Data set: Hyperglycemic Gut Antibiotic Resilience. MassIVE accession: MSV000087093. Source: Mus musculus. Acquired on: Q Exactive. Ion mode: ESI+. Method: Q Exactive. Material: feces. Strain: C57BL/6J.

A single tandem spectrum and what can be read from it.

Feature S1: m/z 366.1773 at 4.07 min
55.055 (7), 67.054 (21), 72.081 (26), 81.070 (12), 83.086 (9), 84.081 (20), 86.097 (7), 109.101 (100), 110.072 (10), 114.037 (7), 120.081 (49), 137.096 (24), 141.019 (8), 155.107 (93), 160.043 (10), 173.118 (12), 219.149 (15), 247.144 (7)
Small ions: 155.107 C9H15O2+, 141.019 C6H5O4+, 137.096 C9H13O+, 120.081 C8H10N+, 110.072 C5H8N3+, 109.101 C8H13+, 86.097 C5H12N+, 84.081 C5H10N+, 83.086 C6H11+, 81.070 C6H9+, 72.081 C4H10N+, 67.054 C5H7+, 55.055 C4H7+.
